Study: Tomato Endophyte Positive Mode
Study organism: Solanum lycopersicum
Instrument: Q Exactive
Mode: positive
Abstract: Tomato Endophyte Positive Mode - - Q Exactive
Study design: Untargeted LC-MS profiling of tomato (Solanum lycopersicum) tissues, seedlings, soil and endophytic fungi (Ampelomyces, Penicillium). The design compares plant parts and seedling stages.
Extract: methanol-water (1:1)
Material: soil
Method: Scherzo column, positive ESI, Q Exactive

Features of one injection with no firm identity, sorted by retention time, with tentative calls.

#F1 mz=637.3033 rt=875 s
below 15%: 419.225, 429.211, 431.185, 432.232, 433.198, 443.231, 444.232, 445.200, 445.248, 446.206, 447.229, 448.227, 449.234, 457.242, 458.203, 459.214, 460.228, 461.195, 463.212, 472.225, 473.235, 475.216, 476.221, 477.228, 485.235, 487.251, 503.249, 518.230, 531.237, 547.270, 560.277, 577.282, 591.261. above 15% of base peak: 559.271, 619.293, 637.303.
Ion formula probably C37H41N4O6+. This scan alone may not settle the call.
Peaks:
- 637.303 C37H41N4O6+ precursor
- 619.293 C37H39N4O5+
- 591.261 C35H35N4O5+
- 577.282 C35H37N4O4+
- 559.271 C35H35N4O3+
- 518.230 C29H32N3O6+
- 487.251 C32H31N4O+
- 460.228 C32H30NO2+
- 459.214 C27H29N3O4+•
- 447.229 C27H31N2O4+
- 433.198 C34H25+

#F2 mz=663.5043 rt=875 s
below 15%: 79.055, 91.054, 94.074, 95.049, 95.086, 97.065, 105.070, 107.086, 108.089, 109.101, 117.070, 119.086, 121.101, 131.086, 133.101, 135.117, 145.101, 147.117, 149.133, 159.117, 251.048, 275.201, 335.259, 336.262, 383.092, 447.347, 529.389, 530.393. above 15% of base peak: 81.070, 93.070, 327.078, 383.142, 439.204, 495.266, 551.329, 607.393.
Ion formula probably C39H68NO7+. The selected precursor is its M+1 isotope peak.

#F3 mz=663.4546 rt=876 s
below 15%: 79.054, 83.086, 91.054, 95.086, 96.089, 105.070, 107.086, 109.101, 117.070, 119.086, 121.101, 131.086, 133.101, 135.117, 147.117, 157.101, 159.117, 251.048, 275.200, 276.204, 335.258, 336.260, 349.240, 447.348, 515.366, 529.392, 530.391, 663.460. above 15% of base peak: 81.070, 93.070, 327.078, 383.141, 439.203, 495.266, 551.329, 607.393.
Precursor loses C4H8 to 607.393. By mass alone: 147.117 C11H15+, 135.117 C10H15+, 131.086 C10H11+, 119.086 C9H11+, 107.086 C8H11+, 105.070 C8H9+, 95.086 C7H11+, 93.070 C7H9+, 91.054 C7H7+, 81.070 C6H9+, 79.054 C6H7+. Ranked ion formulas (unconfirmed): C42H64O4P+ 0.44.

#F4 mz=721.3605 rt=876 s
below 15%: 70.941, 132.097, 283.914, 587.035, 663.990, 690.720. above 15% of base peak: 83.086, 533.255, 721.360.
By mass alone: 83.086 C6H11+. Ranked ion formulas (unconfirmed): C36H58NaO11S+ 0.10.

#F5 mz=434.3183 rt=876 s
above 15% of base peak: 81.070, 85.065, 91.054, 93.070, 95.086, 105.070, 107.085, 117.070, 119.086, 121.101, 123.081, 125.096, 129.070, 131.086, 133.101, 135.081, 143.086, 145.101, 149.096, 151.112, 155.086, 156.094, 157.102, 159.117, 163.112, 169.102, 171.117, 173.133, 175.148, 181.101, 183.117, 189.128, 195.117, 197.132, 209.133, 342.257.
By mass alone: 173.133 C13H17+, 171.117 C13H15+, 169.102 C13H13+, 163.112 C11H15O+, 159.117 C12H15+, 157.102 C12H13+, 155.086 C12H11+, 151.112 C10H15O+, 149.096 C10H13O+, 145.101 C11H13+, 143.086 C11H11+, 135.081 C9H11O+, 131.086 C10H11+, 129.070 C10H9+, 125.096 C8H13O+, 123.081 C8H11O+, 119.086 C9H11+, 117.070 C9H9+, 107.085 C8H11+, 105.070 C8H9+, 95.086 C7H11+, 93.070 C7H9+, 91.054 C7H7+, 85.065 C5H9O+, 81.070 C6H9+. Possible markers: 91.054 (benzyl or tropylium). Ranked ion formulas (unconfirmed): C26H45NO2P+ 0.14.

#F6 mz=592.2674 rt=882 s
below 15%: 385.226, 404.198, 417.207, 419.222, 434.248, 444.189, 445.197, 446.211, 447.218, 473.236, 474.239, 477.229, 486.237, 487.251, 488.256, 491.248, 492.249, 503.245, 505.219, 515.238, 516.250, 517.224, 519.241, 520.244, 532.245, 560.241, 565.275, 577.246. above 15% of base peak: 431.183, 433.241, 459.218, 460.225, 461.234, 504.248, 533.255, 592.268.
Precursor loses C5H8O4 to 460.225, C6H10O4 to 446.211.

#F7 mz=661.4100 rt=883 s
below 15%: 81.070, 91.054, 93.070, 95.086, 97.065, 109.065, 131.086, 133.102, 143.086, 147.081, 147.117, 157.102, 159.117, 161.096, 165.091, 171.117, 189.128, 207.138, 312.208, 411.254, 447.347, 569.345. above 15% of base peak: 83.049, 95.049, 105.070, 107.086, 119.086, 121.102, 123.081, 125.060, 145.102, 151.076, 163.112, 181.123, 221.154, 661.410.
Ranked ion formulas (unconfirmed): C41H57O7+ 0.74. If right, neutral C41H56O7, [M+H]+. Under C41H57O7+: main product ions: 447.347 C28H47O4+, 411.254 C26H35O4+, 221.154 C14H21O2+, 207.138 C13H19O2+, 189.128 C13H17O+, 181.123 C11H17O2+, 171.117 C13H15+, 165.091 C10H13O2+, 163.112 C11H15O+, 161.096 C11H13O+, 159.117 C12H15+, 157.102 C12H13+, 151.076 C9H11O2+, 147.117 C11H15+, 147.081 C10H11O+, 145.102 C11H13+, 143.086 C11H11+, 131.086 C10H11+, 125.060 C7H9O2+, 123.081 C8H11O+, 119.086 C9H11+, 109.065 C7H9O+, 107.086 C8H11+, 105.070 C8H9+, 97.065 C6H9O+, 95.086 C7H11+, 95.049 C6H7O+, 93.070 C7H9+, 91.054 C7H7+, 83.049 C5H7O+, 81.070 C6H9+.

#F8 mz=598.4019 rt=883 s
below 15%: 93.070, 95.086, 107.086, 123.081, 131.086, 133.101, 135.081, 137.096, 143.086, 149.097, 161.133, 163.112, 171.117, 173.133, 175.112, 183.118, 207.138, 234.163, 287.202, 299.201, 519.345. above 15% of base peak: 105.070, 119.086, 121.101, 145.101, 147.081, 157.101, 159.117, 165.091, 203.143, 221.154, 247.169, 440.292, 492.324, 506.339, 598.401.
By mass alone: 173.133 C13H17+, 171.117 C13H15+, 163.112 C11H15O+, 161.133 C12H17+, 159.117 C12H15+, 157.101 C12H13+, 149.097 C10H13O+, 145.101 C11H13+, 143.086 C11H11+, 137.096 C9H13O+, 135.081 C9H11O+, 131.086 C10H11+, 123.081 C8H11O+, 119.086 C9H11+, 107.086 C8H11+, 105.070 C8H9+, 95.086 C7H11+, 93.070 C7H9+. Ranked ion formulas (unconfirmed): C36H57NO4P+ 0.16.

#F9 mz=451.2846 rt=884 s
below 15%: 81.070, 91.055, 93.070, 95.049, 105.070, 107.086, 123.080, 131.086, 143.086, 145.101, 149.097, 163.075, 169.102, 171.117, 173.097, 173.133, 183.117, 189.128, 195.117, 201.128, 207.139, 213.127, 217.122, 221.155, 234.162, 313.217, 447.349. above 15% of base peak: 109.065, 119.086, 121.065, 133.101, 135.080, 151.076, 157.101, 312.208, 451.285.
Ion formula probably C29H39O4+.
Peaks:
- 451.285 C29H39O4+ precursor
- 313.217 C21H29O2+
- 312.208 C21H28O2+•
- 234.162 C15H22O2+•
- 221.155 C14H21O2+
- 217.122 C14H17O2+
- 213.127 C15H17O+
- 207.139 C13H19O2+
- 201.128 C14H17O+
- 195.117 C15H15+
- 189.128 C13H17O+
- 183.117 C14H15+
- 173.133 C13H17+
- 173.097 C12H13O+
- 171.117 C13H15+
- 169.102 C13H13+
- 163.075 C10H11O2+
- 157.101 C12H13+
- 151.076 C9H11O2+
- 149.097 C10H13O+
- 145.101 C11H13+
- 143.086 C11H11+
- 135.080 C9H11O+
- 131.086 C10H11+
- 123.080 C8H11O+
- 121.065 C8H9O+
- 119.086 C9H11+
- 109.065 C7H9O+
- 107.086 C8H11+
- 105.070 C8H9+
- 95.049 C6H7O+
- 93.070 C7H9+
- 91.055 C7H7+
- 81.070 C6H9+

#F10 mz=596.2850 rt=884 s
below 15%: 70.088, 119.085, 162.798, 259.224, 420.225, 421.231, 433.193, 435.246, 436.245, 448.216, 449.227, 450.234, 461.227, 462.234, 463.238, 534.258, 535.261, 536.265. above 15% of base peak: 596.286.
Precursor loses C2H4O2 to 536.265. By mass alone: 119.085 C9H11+.

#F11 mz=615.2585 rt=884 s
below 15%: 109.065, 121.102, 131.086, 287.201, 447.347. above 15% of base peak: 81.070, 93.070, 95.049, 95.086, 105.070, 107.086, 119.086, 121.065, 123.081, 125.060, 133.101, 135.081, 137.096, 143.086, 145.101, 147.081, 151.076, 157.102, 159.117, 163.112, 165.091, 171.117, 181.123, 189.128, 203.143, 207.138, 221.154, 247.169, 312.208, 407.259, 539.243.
By mass alone: 171.117 C13H15+, 163.112 C11H15O+, 159.117 C12H15+, 157.102 C12H13+, 145.101 C11H13+, 143.086 C11H11+, 137.096 C9H13O+, 135.081 C9H11O+, 131.086 C10H11+, 125.060 C7H9O2+, 123.081 C8H11O+, 121.065 C8H9O+, 119.086 C9H11+, 109.065 C7H9O+, 107.086 C8H11+, 105.070 C8H9+, 95.086 C7H11+, 95.049 C6H7O+, 93.070 C7H9+, 81.070 C6H9+. Ranked ion formulas (unconfirmed): C36H39O9+ 0.48.

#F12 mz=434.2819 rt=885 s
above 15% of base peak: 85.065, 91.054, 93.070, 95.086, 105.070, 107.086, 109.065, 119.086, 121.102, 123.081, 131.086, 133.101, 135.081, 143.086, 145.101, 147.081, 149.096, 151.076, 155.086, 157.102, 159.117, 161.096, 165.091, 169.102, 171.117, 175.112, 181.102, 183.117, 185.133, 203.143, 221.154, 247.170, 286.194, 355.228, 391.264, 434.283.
By mass alone: 171.117 C13H15+, 169.102 C13H13+, 159.117 C12H15+, 157.102 C12H13+, 155.086 C12H11+, 149.096 C10H13O+, 145.101 C11H13+, 143.086 C11H11+, 135.081 C9H11O+, 131.086 C10H11+, 123.081 C8H11O+, 119.086 C9H11+, 109.065 C7H9O+, 107.086 C8H11+, 105.070 C8H9+, 95.086 C7H11+, 93.070 C7H9+, 91.054 C7H7+, 85.065 C5H9O+. Possible markers: 91.054 (benzyl or tropylium). Ranked ion formulas (unconfirmed): C25H41NO3P+ 0.19.

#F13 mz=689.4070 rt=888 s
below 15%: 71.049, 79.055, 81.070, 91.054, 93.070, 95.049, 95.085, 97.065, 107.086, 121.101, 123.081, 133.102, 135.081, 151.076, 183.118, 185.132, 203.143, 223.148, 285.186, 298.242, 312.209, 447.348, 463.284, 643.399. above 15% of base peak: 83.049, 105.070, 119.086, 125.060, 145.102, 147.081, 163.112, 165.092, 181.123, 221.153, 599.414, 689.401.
By mass alone: 165.092 C10H13O2+, 163.112 C11H15O+, 145.102 C11H13+, 135.081 C9H11O+, 125.060 C7H9O2+, 123.081 C8H11O+, 119.086 C9H11+, 107.086 C8H11+, 105.070 C8H9+, 97.065 C6H9O+, 95.085 C7H11+, 95.049 C6H7O+, 93.070 C7H9+, 91.054 C7H7+, 83.049 C5H7O+, 81.070 C6H9+, 79.055 C6H7+, 71.049 C4H7O+. Ranked ion formulas (unconfirmed): C42H57O8+ 0.46.

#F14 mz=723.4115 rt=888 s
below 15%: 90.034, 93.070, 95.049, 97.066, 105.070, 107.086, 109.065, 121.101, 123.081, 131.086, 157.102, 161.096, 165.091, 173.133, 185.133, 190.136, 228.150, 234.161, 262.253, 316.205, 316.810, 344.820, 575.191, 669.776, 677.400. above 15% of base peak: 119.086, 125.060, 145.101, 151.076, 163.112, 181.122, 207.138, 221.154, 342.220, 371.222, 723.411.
By mass alone: 173.133 C13H17+, 163.112 C11H15O+, 151.076 C9H11O2+, 145.101 C11H13+, 131.086 C10H11+, 125.060 C7H9O2+, 123.081 C8H11O+, 119.086 C9H11+, 109.065 C7H9O+, 107.086 C8H11+, 105.070 C8H9+, 97.066 C6H9O+, 95.049 C6H7O+, 93.070 C7H9+, 90.034 C6H4N+.

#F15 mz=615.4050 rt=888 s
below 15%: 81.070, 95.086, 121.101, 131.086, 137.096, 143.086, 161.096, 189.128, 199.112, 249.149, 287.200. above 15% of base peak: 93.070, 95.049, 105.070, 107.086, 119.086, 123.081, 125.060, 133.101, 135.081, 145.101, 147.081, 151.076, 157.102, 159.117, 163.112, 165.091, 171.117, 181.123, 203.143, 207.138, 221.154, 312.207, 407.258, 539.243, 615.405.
Ranked ion formulas (unconfirmed): C40H55O5+ 0.63. If right, neutral C40H54O5, [M+H]+. Under C40H55O5+: fragments: 407.258 C27H35O3+, 249.149 C15H21O3+, 221.154 C14H21O2+, 207.138 C13H19O2+, 203.143 C14H19O+, 199.112 C14H15O+, 189.128 C13H17O+, 181.123 C11H17O2+, 171.117 C13H15+, 165.091 C10H13O2+, 163.112 C11H15O+, 161.096 C11H13O+, 159.117 C12H15+, 157.102 C12H13+, 151.076 C9H11O2+, 147.081 C10H11O+, 145.101 C11H13+, 143.086 C11H11+, 137.096 C9H13O+, 135.081 C9H11O+, 131.086 C10H11+, 125.060 C7H9O2+, 123.081 C8H11O+, 119.086 C9H11+, 107.086 C8H11+, 105.070 C8H9+, 95.086 C7H11+, 95.049 C6H7O+, 93.070 C7H9+, 81.070 C6H9+.

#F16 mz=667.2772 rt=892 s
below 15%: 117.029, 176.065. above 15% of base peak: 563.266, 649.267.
Ion formula probably C37H39N4O8+.
Peaks:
- 649.267 C37H37N4O7+
Ranked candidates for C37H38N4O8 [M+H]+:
- C=Cc1c(CO)c2cc3nc(c4c5[nH]c(cc6nc(cc1[nH]2)C(C=O)=C6CC)c(C)c5C(=O)C4(OC)C(=O)OC)C(CCC(=O)OC)C3C (in silico) (0.07)
- CCC(=O)N1c2c(cc(C34CCNC5(CCC(=O)N5c5c(O)cccc53)C4=O)c(OC)c2O)C23CCN4CC=CC5(CCC12)CC(=O)OC453 (0.04)
- other (0.89)
